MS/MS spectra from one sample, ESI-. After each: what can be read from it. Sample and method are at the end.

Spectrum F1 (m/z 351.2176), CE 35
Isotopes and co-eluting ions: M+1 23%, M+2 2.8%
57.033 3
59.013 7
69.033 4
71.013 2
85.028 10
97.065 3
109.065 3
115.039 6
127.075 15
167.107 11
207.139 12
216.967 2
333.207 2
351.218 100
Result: Low-mass fragments fit 127.075 C7H11O2-, 115.039 C5H7O3-, 109.065 C7H9O-, 97.065 C6H9O-, 85.028 C4H5O2-, 71.013 C3H3O2-, 59.013 C2H3O2-. No confident formula. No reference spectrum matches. tR 2.0 min.

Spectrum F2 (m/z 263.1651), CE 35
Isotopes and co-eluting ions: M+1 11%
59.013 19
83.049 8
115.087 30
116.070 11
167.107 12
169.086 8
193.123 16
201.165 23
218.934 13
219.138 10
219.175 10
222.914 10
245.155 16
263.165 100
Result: Low-mass fragments fit 167.107 C10H15O2-, 115.087 C5H11N2O-, 59.013 C2H3O2-. No confident formula. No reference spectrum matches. tR 2.0 min.

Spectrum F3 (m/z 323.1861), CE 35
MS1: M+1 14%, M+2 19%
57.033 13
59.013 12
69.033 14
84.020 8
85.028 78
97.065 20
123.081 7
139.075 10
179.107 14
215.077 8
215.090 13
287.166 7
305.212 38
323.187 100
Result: Low-mass fragments fit 139.075 C8H11O2-, 123.081 C8H11O-, 97.065 C6H9O-, 85.028 C4H5O2-, 59.013 C2H3O2-, 57.033 C3H5O-. No confident formula. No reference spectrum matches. tR 2.0 min.

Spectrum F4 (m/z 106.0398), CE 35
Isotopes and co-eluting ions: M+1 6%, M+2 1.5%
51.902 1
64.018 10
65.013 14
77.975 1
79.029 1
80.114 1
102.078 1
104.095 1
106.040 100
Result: Low-mass fragments fit 79.029 C4H3N2-, 64.018 C4H2N-. No confident formula. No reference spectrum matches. tR 2.1 min.

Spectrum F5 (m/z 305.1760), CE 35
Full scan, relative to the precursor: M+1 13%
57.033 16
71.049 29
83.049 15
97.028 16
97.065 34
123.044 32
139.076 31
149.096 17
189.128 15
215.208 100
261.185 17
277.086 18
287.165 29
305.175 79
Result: Losses from the precursor: CO2 to 261.185. Low-mass fragments fit 149.096 C10H13O-, 139.076 C8H11O2-, 123.044 C7H7O2-, 97.028 C5H5O2-, 57.033 C3H5O-. No confident formula. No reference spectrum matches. tR 2.1 min.

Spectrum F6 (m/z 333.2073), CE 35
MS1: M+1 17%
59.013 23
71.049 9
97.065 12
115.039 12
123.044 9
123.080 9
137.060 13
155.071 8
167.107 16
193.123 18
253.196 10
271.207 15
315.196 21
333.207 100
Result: Low-mass fragments fit 155.071 C8H11O3-, 137.060 C8H9O2-, 123.080 C8H11O-, 123.044 C7H7O2-, 115.039 C5H7O3-, 59.013 C2H3O2-. No confident formula. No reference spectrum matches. tR 2.1 min.

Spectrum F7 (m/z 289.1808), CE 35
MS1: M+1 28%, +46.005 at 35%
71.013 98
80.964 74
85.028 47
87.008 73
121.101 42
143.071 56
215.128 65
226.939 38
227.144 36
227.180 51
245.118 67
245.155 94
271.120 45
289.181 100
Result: Best ion formula, uncertain: C18H25O3-. tR 2.1 min.

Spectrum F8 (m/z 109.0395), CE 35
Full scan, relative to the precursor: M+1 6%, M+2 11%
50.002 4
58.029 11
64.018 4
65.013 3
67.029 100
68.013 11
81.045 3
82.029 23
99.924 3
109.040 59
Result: Losses from the precursor: HCN to 82.029, C2H2O to 67.029. Low-mass fragments fit 82.029 C4H4NO-, 68.013 C3H2NO-, 67.029 C3H3N2-. No confident formula. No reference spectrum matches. tR 2.1 min.

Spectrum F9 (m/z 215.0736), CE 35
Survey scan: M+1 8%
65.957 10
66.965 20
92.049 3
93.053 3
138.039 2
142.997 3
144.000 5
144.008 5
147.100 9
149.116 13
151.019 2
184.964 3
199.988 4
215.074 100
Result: No confident formula. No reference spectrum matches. tR 2.2 min.

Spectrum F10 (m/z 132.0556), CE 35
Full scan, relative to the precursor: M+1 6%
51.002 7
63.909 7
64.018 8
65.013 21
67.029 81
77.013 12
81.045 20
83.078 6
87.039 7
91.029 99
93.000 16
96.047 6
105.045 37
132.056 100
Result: Losses from the precursor: HCN to 105.045. Low-mass fragments fit 105.045 C6H5N2-, 91.029 C5H3N2-, 64.018 C4H2N-. No confident formula. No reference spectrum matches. tR 2.2 min.

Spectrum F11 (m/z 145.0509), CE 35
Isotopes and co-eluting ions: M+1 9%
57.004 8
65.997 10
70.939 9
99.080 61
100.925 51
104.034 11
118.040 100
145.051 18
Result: Composition C6H9O4-; not identified further. A better scan would help confirm this. Much of the strong signal is not assigned to this ion. tR 2.2 min.

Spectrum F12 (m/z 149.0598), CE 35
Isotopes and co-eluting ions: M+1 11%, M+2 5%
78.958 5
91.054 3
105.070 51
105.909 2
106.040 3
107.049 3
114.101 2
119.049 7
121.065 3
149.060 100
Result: Losses from the precursor: CH2O to 119.049, CO2 to 105.070. Low-mass fragments fit 121.065 C8H9O-, 107.049 C7H7O-, 106.040 C5H4N3-, 105.070 C8H9-, 91.054 C7H7-. No confident formula. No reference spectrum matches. tR 2.2 min.

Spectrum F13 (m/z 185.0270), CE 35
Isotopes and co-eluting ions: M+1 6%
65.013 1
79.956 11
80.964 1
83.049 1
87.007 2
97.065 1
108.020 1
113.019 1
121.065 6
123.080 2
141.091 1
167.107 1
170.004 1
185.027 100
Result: Likely formula C8H10O3S ([M-H]-, ion C8H9O3S-). Likely class: Benzene and substituted derivatives. (p = 0.87). tR 2.2 min.
Ranked candidates for C8H10O3S [M-H]-: 0.38 2-ethylbenzenesulfonic acid, CCc1ccccc1S(=O)(=O)O; 0.13 4-ethylphenylsulfonic acid, CCc1ccc(S(=O)(=O)O)cc1; 0.49 not listed
Assigned peaks: m/z 185.027 C8H9O3S- precursor; m/z 121.065 C8H9O-; m/z 97.065 C6H9O-; m/z 87.007 C3H3O3-; m/z 83.049 C5H7O-; m/z 80.964 HO3S-

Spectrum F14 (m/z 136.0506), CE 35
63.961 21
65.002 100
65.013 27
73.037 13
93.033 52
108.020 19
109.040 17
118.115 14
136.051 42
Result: Low-mass fragments fit 109.040 C5H5N2O-. No confident formula. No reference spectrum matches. The spectrum may be mixed. tR 2.2 min.

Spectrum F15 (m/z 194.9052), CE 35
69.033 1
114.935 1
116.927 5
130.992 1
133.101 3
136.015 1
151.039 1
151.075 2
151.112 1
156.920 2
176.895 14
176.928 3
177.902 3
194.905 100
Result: Likely inorganic or metal-containing ion. (p = 0.80). tR 2.2 min.

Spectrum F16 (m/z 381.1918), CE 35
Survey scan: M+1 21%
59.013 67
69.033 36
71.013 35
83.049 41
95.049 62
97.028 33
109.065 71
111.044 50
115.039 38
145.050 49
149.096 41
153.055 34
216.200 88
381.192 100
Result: Low-mass fragments fit 153.055 C8H9O3-, 149.096 C10H13O-, 115.039 C5H7O3-, 111.044 C6H7O2-, 109.065 C7H9O-, 97.028 C5H5O2-, 71.013 C3H3O2-, 59.013 C2H3O2-. No confident formula. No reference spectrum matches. tR 2.3 min.

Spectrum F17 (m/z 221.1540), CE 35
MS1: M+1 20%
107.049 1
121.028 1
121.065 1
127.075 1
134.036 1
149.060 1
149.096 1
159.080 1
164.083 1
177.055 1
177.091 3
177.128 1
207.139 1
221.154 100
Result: Low-mass fragments fit 149.096 C10H13O-, 127.075 C7H11O2-, 121.065 C8H9O-. No confident formula. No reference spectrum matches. tR 2.3 min.

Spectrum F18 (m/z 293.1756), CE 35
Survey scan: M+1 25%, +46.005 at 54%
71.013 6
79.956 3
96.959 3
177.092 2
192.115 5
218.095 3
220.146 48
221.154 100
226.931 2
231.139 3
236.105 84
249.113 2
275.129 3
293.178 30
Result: Composition C17H25O4-; not identified further. A better scan would help confirm this. tR 2.3 min.

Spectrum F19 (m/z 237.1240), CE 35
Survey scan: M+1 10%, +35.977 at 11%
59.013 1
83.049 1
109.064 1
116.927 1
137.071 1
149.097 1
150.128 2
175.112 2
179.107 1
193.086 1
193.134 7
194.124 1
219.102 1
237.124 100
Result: Low-mass fragments fit 150.128 C10H16N-, 137.071 C7H9N2O-, 59.013 C2H3O2-. No confident formula. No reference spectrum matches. tR 2.3 min.

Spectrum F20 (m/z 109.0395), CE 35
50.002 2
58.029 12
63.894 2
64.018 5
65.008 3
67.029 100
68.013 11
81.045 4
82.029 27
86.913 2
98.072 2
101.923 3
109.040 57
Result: Losses from the precursor: HCN to 82.029, C2H2O to 67.029. Low-mass fragments fit 82.029 C4H4NO-, 68.013 C3H2NO-, 67.029 C3H3N2-, 64.018 C4H2N-. No confident formula. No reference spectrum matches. tR 2.3 min.

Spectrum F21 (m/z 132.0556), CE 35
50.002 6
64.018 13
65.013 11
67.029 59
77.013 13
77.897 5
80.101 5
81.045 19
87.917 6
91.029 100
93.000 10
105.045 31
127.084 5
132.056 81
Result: Losses from the precursor: HCN to 105.045. Low-mass fragments fit 105.045 C6H5N2-, 91.029 C5H3N2-, 64.018 C4H2N-. No confident formula. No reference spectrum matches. tR 2.4 min.

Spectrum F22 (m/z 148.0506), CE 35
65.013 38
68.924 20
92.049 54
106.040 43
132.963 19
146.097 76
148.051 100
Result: Losses from the precursor: C2H2O to 106.040. Low-mass fragments fit 106.040 C5H4N3-, 92.049 C6H6N-. No confident formula. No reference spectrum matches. tR 2.5 min.

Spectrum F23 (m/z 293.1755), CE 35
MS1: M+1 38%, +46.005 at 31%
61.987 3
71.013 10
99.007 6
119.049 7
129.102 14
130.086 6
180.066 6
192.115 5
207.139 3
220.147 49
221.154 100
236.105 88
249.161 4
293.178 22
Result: Composition C17H25O4-; not identified further. A better scan would help confirm this. tR 2.5 min.

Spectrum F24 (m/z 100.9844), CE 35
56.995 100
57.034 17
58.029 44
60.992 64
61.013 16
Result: Losses from the precursor: CO2 to 56.995. No confident formula. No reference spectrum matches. tR 2.5 min.

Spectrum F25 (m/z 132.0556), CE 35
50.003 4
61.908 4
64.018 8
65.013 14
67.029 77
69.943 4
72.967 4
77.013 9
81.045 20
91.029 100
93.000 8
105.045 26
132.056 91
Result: Losses from the precursor: HCN to 105.045. Low-mass fragments fit 105.045 C6H5N2-, 91.029 C5H3N2-, 64.018 C4H2N-. No confident formula. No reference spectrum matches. tR 2.6 min.

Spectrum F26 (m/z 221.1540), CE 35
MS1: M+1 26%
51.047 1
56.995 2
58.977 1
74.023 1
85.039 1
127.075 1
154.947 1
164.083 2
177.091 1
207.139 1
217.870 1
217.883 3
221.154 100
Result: Low-mass fragments fit 127.075 C7H11O2-. No confident formula. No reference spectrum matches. tR 2.6 min.

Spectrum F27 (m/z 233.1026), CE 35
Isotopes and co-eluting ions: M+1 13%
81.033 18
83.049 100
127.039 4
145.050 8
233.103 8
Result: Best ion formula, uncertain: C10H17O6-. Likely class: Hydroxy acids and derivatives. (p = 0.72). tR 2.6 min.
Ranked candidates for C10H18O6 [M-H]-: 0.16 6-[2-(2-hydroxyethoxy)ethoxy]-6-oxohexanoic acid, O=C(O)CCCCC(=O)OCCOCCO; 0.03 6-(2,4-dihydroxybutoxy)-6-oxohexanoic acid, O=C(O)CCCCC(=O)OCC(O)CCO; 0.81 not listed
Assigned peaks: m/z 233.103 C10H17O6- precursor; m/z 145.050 C6H9O4-; m/z 83.049 C5H7O-; m/z 81.033 C5H5O-

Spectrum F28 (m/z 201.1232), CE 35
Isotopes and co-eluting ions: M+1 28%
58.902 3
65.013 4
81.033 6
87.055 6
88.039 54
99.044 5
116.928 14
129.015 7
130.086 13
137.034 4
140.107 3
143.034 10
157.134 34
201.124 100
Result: Low-mass fragments fit 140.107 C8H14NO-, 130.086 C6H12NO2-, 99.044 C5H7O2-, 88.039 C3H6NO2-, 87.055 C3H7N2O-. No confident formula. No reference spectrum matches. tR 2.6 min.

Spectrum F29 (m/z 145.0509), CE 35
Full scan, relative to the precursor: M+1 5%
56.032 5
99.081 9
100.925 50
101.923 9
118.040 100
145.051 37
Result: Losses from the precursor: HCN to 118.040. Low-mass fragments fit 118.040 C6H4N3-. No confident formula. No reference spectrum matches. tR 2.6 min.

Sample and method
MS platform: Q Exactive
Run details: time: 24 hours; treatment: 13C7,15N-labelled homarine; method: HILIC negative mode DDA; latitude and longitude as deposited: 48.15 N, 123.01 W; material: marine particulate matter on filter; setting: Puget Sound seawater, 8 m depth, summer; dose: 90 nM
Dataset: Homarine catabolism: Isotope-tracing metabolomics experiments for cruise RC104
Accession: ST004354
